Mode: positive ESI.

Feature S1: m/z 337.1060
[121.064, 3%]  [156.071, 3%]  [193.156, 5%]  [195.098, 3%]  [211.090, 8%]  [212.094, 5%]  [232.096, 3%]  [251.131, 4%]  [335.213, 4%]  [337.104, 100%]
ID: Ion formula probably C18H18NaO5+. This ion alone may not settle the call. RT = 4.3 min

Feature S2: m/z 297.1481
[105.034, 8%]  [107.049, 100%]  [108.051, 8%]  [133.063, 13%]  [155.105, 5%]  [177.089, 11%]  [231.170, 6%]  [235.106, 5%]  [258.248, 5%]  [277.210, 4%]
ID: Likely formula C19H20O3 ([M+H]+, ion C19H21O3+). (p = 0.83). RT = 4.3 min.
Peak formulas, by exact mass: 105.034 = C7H5O+; 107.049 = C7H7O+; 133.063 = C9H9O+; 155.105 = C9H15O2+; 177.089 = C11H13O2+
Possible structures for C19H20O3 [M+H]+ (probability): Platyphyllenone, O=C(C=CCCc1ccc(O)cc1)CCc1ccc(O)cc1 0.21; none of these 0.79

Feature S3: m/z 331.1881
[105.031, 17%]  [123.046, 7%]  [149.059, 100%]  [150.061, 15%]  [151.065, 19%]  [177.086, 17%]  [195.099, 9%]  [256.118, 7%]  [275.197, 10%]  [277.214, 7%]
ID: Ion formula probably C18H28NaO4+. This scan alone may not settle the call. (p = 0.86). RT = 4.3 min.
Peak formulas, by exact mass: 149.059 = C9H9O2+; 177.086 = C9H14NaO2+

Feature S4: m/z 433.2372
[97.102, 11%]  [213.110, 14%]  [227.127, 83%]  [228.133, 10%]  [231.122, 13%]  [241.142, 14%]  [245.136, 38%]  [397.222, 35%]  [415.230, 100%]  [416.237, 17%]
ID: Ion formula probably C21H37O9+. RT = 4.3 min.
Peak formulas, by exact mass: 97.102 = C7H13+; 213.110 = C11H17O4+; 227.127 = C12H19O4+; 231.122 = C11H19O5+; 241.142 = C13H21O4+; 245.136 = C12H21O5+; 397.222 = C21H33O7+ (loss of 2 H2O); 415.230 = C21H35O8+ (loss of H2O)

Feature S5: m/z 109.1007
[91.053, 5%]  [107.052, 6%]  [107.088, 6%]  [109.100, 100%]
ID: Ion formula probably C8H13+. This scan alone may not settle the call. RT = 4.2 min

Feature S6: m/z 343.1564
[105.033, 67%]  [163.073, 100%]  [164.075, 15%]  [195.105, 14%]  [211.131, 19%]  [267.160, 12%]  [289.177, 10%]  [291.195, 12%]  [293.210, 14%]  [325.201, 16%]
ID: [M+H]+ of C20H22O5; probably Di(propylene glycol) dibenzoate, CC(COCC(C)OC(=O)c1ccccc1)OC(=O)c1ccccc1 or a near isomer. (p = 0.75). RT = 4.3 min.
Peak formulas, by exact mass: 105.033 = C7H5O+; 163.073 = C10H11O2+; 211.131 = C12H19O3+
Possible structures for C20H22O5 [M+H]+ (probability): Di(propylene glycol) dibenzoate, CC(COCC(C)OC(=O)c1ccccc1)OC(=O)c1ccccc1 0.43; 2-(2-benzoyloxypropoxy)propyl benzoate, CC(COC(=O)c1ccccc1)OCC(C)OC(=O)c1ccccc1 0.21; 3-(3-benzoyloxypropoxy)propyl benzoate, O=C(OCCCOCCCOC(=O)c1ccccc1)c1ccccc1 0.10; 3-(2-benzoyloxypropoxy)propyl benzoate, CC(COCCCOC(=O)c1ccccc1)OC(=O)c1ccccc1 0.03; none of these 0.23

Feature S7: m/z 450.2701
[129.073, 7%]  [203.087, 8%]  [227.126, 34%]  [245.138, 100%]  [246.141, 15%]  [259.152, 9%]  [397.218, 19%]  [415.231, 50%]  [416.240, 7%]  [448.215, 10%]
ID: Ion formula probably C21H40NO9+. RT = 4.2 min.
Peak formulas, by exact mass: 227.126 = C12H19O4+; 245.138 = C12H21O5+; 259.152 = C13H23O5+; 397.218 = C21H33O7+ (loss of 2 H2O + NH3); 415.231 = C21H35O8+ (loss of H2O + NH3)

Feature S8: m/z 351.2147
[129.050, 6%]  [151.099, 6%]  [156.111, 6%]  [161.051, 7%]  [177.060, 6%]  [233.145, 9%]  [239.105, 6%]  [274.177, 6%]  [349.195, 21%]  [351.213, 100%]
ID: Ion formula probably C18H32NaO5+. This ion alone may not settle the call. RT = 4.4 min

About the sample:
Source: Homo sapiens
Instrument: maXis
Preparation in this study: Skin swab extracts analysed by LC-MS/MS on a Bruker maXis qTOF; reference samples (standards, microbial cultures) run in the same way.
Material: skin swab
Study: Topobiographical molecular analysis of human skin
